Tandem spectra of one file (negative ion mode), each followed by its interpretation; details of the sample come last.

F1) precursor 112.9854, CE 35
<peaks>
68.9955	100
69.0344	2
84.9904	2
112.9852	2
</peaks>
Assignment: [M-H]- of C2HF3O2, probably Trifluoroacetic acid, O=C(O)C(F)(F)F. Class: Carboxylic acids and derivatives. tR 2.8 min.
Peaks: m/z 68.9955 CF3- | m/z 112.9852 precursor
Structure candidates for C2HF3O2 [M-H]-, most likely first: Trifluoroacetic acid, O=C(O)C(F)(F)F 0.81 | none of these 0.19

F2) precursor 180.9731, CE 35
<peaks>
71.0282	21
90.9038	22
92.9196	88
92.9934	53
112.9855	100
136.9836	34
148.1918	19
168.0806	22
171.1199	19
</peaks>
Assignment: Ion formula probably C3HF3NaO4-. Another ion of the same compound would help confirm this. Much of the strong signal is not assigned to this ion. tR 2.8 min.

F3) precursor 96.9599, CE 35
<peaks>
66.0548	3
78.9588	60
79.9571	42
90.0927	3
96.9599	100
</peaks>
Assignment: Reads as inorganic or metal-containing ion. A better scan would help confirm this. tR 2.8 min.

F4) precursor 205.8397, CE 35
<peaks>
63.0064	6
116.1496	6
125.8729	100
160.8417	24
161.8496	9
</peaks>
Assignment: Reads as inorganic or metal-containing ion. tR 2.8 min.

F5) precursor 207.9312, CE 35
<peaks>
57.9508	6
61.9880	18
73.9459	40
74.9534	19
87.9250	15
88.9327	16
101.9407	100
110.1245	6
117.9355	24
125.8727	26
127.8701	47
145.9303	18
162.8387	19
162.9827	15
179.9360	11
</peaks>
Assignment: Reads as inorganic or metal-containing ion. tR 2.8 min.

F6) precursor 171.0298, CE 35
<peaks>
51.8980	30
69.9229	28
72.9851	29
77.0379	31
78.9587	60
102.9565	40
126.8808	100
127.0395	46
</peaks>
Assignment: Ion formula probably C7H7O5-. Much of the strong signal is not assigned to this ion. The spectrum may be mixed. tR 2.8 min.

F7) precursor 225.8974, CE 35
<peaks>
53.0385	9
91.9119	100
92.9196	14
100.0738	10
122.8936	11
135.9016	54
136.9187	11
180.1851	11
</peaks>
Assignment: Reads as inorganic or metal-containing ion. tR 2.8 min.

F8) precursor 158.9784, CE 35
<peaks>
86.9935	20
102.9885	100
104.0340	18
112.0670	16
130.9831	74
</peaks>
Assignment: Probably not a sample metabolite as such: magnesium adduct ion, MgC3H3O6-. tR 2.8 min.

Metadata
Species: Vibrio cholerae
Acquired on: Thermo Fusion Orbitrap
Sample metadata: method: rp neg; strain: N16961 background; material: bacterial cells; genotype: wild type; sample source: Bacterial origin
Project: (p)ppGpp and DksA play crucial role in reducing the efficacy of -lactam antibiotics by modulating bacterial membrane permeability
